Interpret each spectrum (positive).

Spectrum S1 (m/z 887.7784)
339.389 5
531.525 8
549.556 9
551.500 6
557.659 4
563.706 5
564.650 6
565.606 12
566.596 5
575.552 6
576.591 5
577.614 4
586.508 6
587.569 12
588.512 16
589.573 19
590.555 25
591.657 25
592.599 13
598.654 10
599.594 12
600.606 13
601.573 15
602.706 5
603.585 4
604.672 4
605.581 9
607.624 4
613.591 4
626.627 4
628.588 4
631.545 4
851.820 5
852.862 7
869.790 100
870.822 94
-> Tentative composition C55H103N2O6+. Another ion of the same compound would help confirm this. Retention 27.1 min.

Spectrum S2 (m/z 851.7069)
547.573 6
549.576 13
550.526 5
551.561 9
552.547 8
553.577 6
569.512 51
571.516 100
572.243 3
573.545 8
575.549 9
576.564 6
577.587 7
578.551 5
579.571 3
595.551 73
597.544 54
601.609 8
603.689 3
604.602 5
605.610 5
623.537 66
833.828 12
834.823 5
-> The ion is C53H96NaO6+. This scan alone may not settle the call. Retention 27.1 min.

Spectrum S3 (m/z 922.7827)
293.212 3
311.209 5
313.262 2
575.532 6
577.486 100 C39H63NO2+•
599.495 2
601.516 7 C39H69O4+
603.493 4
623.485 13
625.487 2
649.505 16 C42H67NO4+•
887.723 2
905.747 33
-> Tentative composition C59H104NO6+. This scan alone may not settle the call. Estimated probability 0.78. Retention 27.3 min.

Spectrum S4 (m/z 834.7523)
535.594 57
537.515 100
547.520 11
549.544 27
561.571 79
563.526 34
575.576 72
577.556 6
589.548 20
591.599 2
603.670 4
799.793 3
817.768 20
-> Tentative composition C52H100NO6+. Retention 27.3 min.

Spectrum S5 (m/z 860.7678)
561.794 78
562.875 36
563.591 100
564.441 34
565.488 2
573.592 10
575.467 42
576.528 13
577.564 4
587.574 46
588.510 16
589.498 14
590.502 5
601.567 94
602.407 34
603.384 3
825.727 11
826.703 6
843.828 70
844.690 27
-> Tentative composition C54H102NO6+. Some main peaks are unassigned, so the spectrum may be mixed. Retention 27.3 min.

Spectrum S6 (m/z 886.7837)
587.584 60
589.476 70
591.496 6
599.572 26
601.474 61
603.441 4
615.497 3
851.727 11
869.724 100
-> Tentative composition C56H104NO6+. Retention 27.3 min.

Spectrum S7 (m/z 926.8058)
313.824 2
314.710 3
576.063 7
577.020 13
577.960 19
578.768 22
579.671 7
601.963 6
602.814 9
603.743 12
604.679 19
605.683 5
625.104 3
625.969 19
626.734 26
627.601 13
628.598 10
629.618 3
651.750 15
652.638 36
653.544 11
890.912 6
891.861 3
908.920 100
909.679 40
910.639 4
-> Tentative composition C59H106NO6+. The selected precursor is its M+2 isotope peak. Retention 27.4 min.

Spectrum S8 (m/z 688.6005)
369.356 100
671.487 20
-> Tentative composition C47H78NO2+. Some main peaks are unassigned, so the spectrum may be mixed. Retention 27.5 min.

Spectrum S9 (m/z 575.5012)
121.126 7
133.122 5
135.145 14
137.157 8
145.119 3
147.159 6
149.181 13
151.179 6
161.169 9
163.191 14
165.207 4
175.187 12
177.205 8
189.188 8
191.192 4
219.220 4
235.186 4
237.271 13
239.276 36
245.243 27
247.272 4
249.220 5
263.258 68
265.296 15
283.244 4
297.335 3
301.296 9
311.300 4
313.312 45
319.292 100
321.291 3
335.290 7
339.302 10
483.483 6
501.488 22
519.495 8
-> The ion is C37H67O4+. This scan alone may not settle the call. Retention 27.6 min.

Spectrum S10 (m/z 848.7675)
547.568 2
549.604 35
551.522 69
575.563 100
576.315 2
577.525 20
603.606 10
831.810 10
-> The ion is C53H102NO6+. This scan alone may not settle the call. Retention 27.6 min.

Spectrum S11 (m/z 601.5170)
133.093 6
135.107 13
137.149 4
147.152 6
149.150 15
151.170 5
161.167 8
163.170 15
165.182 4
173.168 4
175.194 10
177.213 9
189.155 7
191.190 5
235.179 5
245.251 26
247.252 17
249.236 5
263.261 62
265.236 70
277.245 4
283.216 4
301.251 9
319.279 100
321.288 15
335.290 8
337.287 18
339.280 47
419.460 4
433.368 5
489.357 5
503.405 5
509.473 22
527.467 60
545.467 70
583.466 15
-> Tentative composition C39H69O4+. This scan alone may not settle the call. Some main peaks are unassigned, so the spectrum may be mixed. Retention 27.6 min.

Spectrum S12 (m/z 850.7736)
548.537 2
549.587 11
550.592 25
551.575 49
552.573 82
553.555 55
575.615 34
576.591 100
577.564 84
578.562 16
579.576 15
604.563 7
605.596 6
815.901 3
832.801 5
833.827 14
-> Tentative composition C53H102NO6+. The selected precursor is its M+2 isotope peak. Retention 27.6 min.

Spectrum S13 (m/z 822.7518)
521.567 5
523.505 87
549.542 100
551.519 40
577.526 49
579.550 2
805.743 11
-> Tentative composition C51H100NO6+. This scan alone may not settle the call. Retention 27.6 min.

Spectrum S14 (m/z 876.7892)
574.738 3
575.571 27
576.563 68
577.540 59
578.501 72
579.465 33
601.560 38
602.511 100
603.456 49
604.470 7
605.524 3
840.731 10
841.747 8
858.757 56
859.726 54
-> Tentative composition C55H104NO6+. The selected precursor is its M+2 isotope peak. Retention 27.7 min.

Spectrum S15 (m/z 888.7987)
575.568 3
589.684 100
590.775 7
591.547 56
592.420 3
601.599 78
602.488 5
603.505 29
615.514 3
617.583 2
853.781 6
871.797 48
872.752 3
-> Tentative composition C56H106NO6+. Retention 27.7 min.

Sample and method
Organism: Homo sapiens
Run details: material: plasma; method: LC-MS positive mode, Orbitrap Velos, CSH column; extract: modified Folch chloroform/methanol
Data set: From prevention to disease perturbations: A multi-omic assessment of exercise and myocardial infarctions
